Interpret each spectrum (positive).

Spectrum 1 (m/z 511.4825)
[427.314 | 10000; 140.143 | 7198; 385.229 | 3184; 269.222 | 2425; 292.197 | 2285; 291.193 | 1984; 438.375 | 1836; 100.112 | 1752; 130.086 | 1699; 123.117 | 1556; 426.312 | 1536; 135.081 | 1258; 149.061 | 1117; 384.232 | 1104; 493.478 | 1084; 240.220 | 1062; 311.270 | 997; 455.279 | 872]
Small ions: 140.143 C9H18N+, 135.081 C9H11O+, 123.117 C9H15+, 100.112 C6H14N+. Eluted at 1722 s.

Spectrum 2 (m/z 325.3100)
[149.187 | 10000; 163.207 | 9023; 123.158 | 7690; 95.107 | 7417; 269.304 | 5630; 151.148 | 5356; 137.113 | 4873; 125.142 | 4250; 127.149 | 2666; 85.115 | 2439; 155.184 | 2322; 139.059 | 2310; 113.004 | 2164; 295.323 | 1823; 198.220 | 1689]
The ion is C21H41O2+. A better scan would help confirm this. Much of the strong signal is not assigned to this ion. Eluted at 1728 s.

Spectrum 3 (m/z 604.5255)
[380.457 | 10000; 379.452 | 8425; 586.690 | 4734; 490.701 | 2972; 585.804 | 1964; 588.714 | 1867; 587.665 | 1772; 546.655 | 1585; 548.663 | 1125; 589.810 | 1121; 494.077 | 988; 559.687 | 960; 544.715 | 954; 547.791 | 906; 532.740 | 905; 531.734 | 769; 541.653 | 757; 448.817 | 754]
Reads as inorganic or metal-containing ion. Eluted at 1707 s.

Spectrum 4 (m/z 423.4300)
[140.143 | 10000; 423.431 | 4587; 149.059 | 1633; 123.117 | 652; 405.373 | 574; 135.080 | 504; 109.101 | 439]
Tentatively N-(2,2,6,6-tetramethylpiperidin-4-yl)octadecanamide, CCCCCCCCCCCCCCCCCC(=O)NC1CC(C)(C)NC(C)(C)C1 or a related isomer (C27H54N2O, [M+H]+). Likely class: Fatty Acyls. Eluted at 1751 s.
Candidates for C27H54N2O [M+H]+, with the chance of each: N-(2,2,6,6-tetramethylpiperidin-4-yl)octadecanamide, CCCCCCCCCCCCCCCCCC(=O)NC1CC(C)(C)NC(C)(C)C1 (0.48); none of these (0.52)
Fragment ions: m/z 423.431 precursor; m/z 140.143 C9H18N+; m/z 135.080 C9H11O+; m/z 123.117 C9H15+; m/z 109.101 C8H13+

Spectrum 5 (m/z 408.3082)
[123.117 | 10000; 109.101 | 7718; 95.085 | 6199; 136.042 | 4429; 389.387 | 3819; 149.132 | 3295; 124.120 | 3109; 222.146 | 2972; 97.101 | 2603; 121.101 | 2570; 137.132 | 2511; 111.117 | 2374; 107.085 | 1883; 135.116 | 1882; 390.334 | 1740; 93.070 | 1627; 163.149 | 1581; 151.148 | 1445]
Best ion formula, uncertain: C24H42NO4+. A better scan would help confirm this. Eluted at 1764 s.
Candidates for C24H38O4 [M+NH4]+, with the chance of each: Dioctyl Phthalate, CCCCCCCCOC(=O)c1ccccc1C(=O)OCCCCCCCC (0.11); none of these (0.89)
Fragment ions: m/z 163.149 C12H19+; m/z 151.148 C11H19+; m/z 149.132 C11H17+; m/z 137.132 C10H17+; m/z 135.116 C10H15+; m/z 123.117 C9H15+; m/z 121.101 C9H13+; m/z 111.117 C8H15+; m/z 109.101 C8H13+; m/z 107.085 C8H11+; m/z 97.101 C7H13+; m/z 95.085 C7H11+; m/z 93.070 C7H9+

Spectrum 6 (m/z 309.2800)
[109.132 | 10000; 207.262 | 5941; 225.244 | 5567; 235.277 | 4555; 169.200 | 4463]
The ion is C20H37O2+. A better scan would help confirm this. Much of the strong signal is not assigned to this ion. Eluted at 1721 s.

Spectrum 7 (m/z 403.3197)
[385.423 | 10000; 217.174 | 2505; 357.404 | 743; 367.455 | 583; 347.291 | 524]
Best ion formula, uncertain: C26H43O3+. A better scan would help confirm this. Much of the strong signal is not assigned to this ion. Eluted at 1762 s.

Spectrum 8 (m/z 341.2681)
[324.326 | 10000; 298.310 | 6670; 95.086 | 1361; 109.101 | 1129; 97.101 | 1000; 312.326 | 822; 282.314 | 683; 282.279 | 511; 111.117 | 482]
Best ion formula, uncertain: C20H37O4+. This ion alone may not settle the call. Much of the strong signal is not assigned to this ion. Eluted at 1767 s.

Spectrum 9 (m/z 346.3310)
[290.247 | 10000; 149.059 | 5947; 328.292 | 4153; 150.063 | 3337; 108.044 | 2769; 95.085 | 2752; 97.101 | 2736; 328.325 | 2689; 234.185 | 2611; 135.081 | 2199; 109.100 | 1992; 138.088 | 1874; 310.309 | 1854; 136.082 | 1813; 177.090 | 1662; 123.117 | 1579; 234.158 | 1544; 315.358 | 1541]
Best ion formula, uncertain: C20H44NO3+. A better scan would help confirm this. Eluted at 1734 s.

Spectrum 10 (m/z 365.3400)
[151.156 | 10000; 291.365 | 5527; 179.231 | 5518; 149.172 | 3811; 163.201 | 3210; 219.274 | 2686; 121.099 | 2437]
The ion is C24H45O2+. A better scan would help confirm this. Much of the strong signal is not assigned to this ion. Eluted at 1695 s.

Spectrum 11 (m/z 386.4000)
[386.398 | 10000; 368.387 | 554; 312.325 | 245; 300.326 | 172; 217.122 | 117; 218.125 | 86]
Candidate ion formulas, none certain: C24H52NO2+ (score 0.71, explains 72%). Top candidate: [M+H]+ of C24H51NO2. If C24H52NO2+: fragments: 368.387 C24H50NO+, 312.325 C20H42NO+, 300.326 C19H42NO+. Eluted at 1742 s.

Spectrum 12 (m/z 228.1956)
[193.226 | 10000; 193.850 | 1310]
The ion is C13H26NO2+. Much of the strong signal is not assigned to this ion. Eluted at 1755 s.

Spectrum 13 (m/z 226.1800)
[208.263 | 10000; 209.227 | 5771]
The ion is C13H24NO2+. A better scan would help confirm this. Much of the strong signal is not assigned to this ion. Eluted at 1759 s.

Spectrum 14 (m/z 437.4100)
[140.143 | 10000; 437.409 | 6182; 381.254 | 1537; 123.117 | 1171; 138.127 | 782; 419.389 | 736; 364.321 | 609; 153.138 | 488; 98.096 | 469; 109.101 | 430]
Candidate ion formulas, none certain: C27H53N2O2+ (score 0.65, explains 87%). Top candidate: [M+H]+ of C27H52N2O2. If C27H53N2O2+: assigned ions: 364.321 C23H42NO2+, 153.138 C9H17N2+, 140.143 C9H18N+, 138.127 C9H16N+, 123.117 C9H15+, 109.101 C8H13+, 98.096 C6H12N+. Eluted at 1739 s.

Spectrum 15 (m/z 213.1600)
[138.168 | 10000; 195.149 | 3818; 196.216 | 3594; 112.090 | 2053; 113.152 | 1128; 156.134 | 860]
The ion is C11H21N2O2+. A better scan would help confirm this. Much of the strong signal is not assigned to this ion. Eluted at 1735 s.

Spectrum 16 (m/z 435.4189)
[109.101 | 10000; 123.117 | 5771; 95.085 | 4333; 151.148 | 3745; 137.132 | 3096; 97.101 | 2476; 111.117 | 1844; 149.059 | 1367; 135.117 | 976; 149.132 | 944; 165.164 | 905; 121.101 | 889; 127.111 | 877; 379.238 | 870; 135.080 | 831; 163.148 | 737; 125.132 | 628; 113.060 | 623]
Candidate ion formulas, none certain: C29H55O2+ (score 0.70, explains 93%). If C29H55O2+: fragments: 165.164 C12H21+, 163.148 C12H19+, 151.148 C11H19+, 149.132 C11H17+, 137.132 C10H17+, 135.117 C10H15+, 135.080 C9H11O+, 127.111 C8H15O+, 125.132 C9H17+, 123.117 C9H15+, 121.101 C9H13+, 113.060 C6H9O2+, 111.117 C8H15+, 109.101 C8H13+, 97.101 C7H13+, 95.085 C7H11+. Eluted at 1720 s.

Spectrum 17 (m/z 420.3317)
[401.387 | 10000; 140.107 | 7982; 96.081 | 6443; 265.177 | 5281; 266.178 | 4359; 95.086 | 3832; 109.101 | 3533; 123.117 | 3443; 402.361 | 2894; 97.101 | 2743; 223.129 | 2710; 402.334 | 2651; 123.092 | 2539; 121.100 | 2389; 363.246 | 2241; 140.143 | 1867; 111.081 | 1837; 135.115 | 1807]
Best ion formula, uncertain: C22H46NO6+. A better scan would help confirm this. Eluted at 1724 s.

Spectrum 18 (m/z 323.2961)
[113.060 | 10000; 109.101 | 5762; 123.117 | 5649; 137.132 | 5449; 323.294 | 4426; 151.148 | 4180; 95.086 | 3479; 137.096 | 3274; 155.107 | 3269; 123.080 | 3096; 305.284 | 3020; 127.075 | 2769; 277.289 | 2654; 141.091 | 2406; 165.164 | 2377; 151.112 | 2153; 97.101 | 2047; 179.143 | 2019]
C21H39O2+; most likely C21H38O2 as [M+H]+. No structure assigned. Eluted at 1746 s.
Candidates for C21H38O2 [M+H]+, with the chance of each: 3-Hexadecyl-5-methylfuran-2(5H)-one, CCCCCCCCCCCCCCCCC1=CC(C)OC1=O (0.16); none of these (0.84)
Fragment ions: m/z 323.294 precursor; m/z 305.284 C21H37O+ (H2O lost); m/z 277.289 C20H37+ (CH2O2 lost); m/z 179.143 C12H19O+; m/z 165.164 C12H21+; m/z 155.107 C9H15O2+; m/z 151.148 C11H19+; m/z 151.112 C10H15O+; m/z 141.091 C8H13O2+; m/z 137.132 C10H17+; m/z 137.096 C9H13O+; m/z 127.075 C7H11O2+; m/z 123.117 C9H15+; m/z 123.080 C8H11O+; m/z 113.060 C6H9O2+; m/z 109.101 C8H13+; m/z 97.101 C7H13+; m/z 95.086 C7H11+

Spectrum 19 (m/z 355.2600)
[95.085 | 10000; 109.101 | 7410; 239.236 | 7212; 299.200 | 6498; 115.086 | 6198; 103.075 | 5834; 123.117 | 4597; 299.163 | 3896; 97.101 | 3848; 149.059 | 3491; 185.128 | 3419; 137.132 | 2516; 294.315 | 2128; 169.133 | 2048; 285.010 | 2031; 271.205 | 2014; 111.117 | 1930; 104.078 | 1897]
Small ions: 137.132 C10H17+, 123.117 C9H15+, 115.086 C5H11N2O+, 111.117 C8H15+, 109.101 C8H13+, 97.101 C7H13+, 95.085 C7H11+. Candidate ion formulas, none certain: C19H35N2O4+ (score 0.49, explains 70%). Eluted at 1699 s.

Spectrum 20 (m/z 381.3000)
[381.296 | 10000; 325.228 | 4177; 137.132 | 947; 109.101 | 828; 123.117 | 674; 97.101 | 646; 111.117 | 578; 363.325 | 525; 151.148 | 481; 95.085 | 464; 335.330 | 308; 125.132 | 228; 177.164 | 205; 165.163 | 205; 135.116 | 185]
Small ions: 151.148 C11H19+, 137.132 C10H17+, 125.132 C9H17+, 123.117 C9H15+, 111.117 C8H15+, 109.101 C8H13+, 97.101 C7H13+, 95.085 C7H11+. Eluted at 1733 s.

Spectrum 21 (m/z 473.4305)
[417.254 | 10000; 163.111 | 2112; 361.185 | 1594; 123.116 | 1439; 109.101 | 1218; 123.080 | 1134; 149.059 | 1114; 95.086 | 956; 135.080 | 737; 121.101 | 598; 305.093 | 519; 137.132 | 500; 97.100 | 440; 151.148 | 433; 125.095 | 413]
Small ions: 137.132 C10H17+, 123.116 C9H15+, 121.101 C9H13+, 109.101 C8H13+, 95.086 C7H11+. Eluted at 1761 s.

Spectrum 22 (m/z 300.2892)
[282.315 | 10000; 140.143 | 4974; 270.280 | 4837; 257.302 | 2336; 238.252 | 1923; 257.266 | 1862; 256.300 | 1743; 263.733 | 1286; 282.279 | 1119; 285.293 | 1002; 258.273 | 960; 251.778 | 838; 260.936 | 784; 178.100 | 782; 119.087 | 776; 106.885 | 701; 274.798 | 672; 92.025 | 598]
Best ion formula, uncertain: C18H38NO2+. Eluted at 1758 s.

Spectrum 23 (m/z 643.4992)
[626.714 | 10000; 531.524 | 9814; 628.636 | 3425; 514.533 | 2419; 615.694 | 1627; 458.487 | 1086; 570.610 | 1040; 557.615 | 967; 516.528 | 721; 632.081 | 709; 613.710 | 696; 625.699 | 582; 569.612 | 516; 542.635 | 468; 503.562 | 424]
Reads as inorganic or metal-containing ion. Eluted at 1730 s.

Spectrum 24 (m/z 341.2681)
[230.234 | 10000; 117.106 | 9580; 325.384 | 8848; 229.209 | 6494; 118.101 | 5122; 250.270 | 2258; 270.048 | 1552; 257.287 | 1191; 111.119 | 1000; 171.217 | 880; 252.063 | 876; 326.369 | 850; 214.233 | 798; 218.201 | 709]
Best ion formula, uncertain: C20H37O4+. This ion alone may not settle the call. Much of the strong signal is not assigned to this ion. Eluted at 1768 s.

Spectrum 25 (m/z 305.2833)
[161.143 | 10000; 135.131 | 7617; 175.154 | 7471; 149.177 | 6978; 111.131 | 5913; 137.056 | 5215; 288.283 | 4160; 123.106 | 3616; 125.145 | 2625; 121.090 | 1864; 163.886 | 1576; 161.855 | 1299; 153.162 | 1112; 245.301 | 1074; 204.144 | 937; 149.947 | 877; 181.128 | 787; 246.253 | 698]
The ion is C21H37O+. A better scan would help confirm this. Much of the strong signal is not assigned to this ion. Eluted at 1742 s.

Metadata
Sample origin: Homo sapiens
Acquired on: LTQ Orbitrap Velos
Sample metadata: time: 12 h; method: lipidomics LC-MS/MS positive mode, HSS T3 column, LTQ Orbitrap Velos; material: primary human airway epithelial cells; treatment: mock infection
Title: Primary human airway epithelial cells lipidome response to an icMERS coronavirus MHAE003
